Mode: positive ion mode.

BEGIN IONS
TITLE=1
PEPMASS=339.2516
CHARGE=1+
306.2145 72
277.2160 80
275.2004 38
179.1431 68 C12H19O+ (loss of C6H17NaO3)
147.1170 29 C11H15+ (loss of C7H21NaO4)
135.1170 31 C10H15+
133.1012 27 C10H13+
124.0476 57
123.0441 100
121.1010 44 C9H13+
109.1014 44 C8H13+
107.0855 27 C8H11+
95.0856 61 C7H11+
93.0698 35 C7H9+
83.0857 34 C6H11+
81.0701 68 C6H9+
71.0858 30 C5H11+
69.0703 35 C5H9+
END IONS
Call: Ion formula probably C18H36NaO4+. This scan alone may not settle the call. Confidence 0.82. Retention time: 5.3 min.

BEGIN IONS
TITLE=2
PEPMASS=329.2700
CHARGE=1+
279.2317 63 C18H31O2+ (loss of CH6O2)
149.1328 28 C11H17+ (loss of C8H20O4)
137.1326 23 C10H17+ (loss of C9H20O4)
135.1169 28 C10H15+ (loss of C9H22O4)
123.1169 29 C9H15+
121.1012 34 C9H13+
113.0962 31 C7H13O+
109.1013 44 C8H13+
107.0855 25 C8H11+
97.1013 27 C7H13+
95.0856 92 C7H11+
93.0699 23 C7H9+
85.1013 25 C6H13+
83.0857 27 C6H11+
81.0701 93 C6H9+
76.0396 100
69.0703 28 C5H9+
67.0546 52 C5H7+
END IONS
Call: The ion is C19H37O4+. Likely class: Fatty Acyls. Confidence 1.00. Retention time: 5.3 min.

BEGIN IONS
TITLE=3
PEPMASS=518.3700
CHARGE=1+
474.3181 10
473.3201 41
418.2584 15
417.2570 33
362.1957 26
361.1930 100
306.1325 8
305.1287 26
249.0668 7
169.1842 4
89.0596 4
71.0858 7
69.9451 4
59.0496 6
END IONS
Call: By mass alone: 71.0858 C5H11+, 59.0496 C3H7O+. Retention time: 6.0 min.

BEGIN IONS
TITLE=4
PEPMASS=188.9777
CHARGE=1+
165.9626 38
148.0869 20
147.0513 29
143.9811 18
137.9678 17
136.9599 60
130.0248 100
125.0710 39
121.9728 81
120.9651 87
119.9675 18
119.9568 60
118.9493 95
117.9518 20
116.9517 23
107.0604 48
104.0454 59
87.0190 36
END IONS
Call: Reads as inorganic or metal-containing ion. This scan alone may not settle the call. Confidence 0.74. Retention time: 6.1 min.

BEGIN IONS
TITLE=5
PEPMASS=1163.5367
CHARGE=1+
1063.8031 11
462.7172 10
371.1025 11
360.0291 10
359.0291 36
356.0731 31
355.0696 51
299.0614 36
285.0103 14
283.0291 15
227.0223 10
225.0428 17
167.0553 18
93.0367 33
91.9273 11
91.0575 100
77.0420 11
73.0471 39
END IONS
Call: Reads as siloxane background ion. Confidence 0.95. Retention time: 6.5 min.

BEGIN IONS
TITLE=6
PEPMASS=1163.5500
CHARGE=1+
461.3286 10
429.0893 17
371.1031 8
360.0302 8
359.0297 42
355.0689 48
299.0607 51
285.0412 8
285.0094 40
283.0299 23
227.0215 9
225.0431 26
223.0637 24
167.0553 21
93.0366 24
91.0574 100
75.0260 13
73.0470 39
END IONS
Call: Reads as siloxane background ion. Confidence 0.95. Retention time: 7.1 min.

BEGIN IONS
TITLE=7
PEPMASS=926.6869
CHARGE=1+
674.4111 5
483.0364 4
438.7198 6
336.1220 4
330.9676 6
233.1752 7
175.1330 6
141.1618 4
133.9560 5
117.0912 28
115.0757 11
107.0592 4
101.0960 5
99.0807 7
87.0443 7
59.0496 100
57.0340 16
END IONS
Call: By mass alone: 87.0443 C4H7O2+, 59.0496 C3H7O+, 57.0340 C3H5O+. Retention time: 7.3 min.

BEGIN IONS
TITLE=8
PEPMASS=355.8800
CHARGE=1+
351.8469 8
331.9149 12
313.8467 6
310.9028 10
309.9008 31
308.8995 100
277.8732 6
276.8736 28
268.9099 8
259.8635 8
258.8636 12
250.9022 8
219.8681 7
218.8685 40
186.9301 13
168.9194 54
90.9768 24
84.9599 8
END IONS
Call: Reads as inorganic or metal-containing ion. Confidence 0.80. Retention time: 7.8 min.

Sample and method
Organism or sample type: Mus musculus
MS platform: Q Exactive
Preparation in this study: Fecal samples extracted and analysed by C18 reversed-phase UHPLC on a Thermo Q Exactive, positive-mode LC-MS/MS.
Run details: time: day 4 of sleep disruption; medium: regular chow diet; treatment: sleep disruption; material: feces; method: C18 RP UHPLC, Q Exactive, positive mode; latitude and longitude as deposited: 42.06 N, 87.67 W; strain: C57BL/6N
Study: ONR MouseStudy
Repository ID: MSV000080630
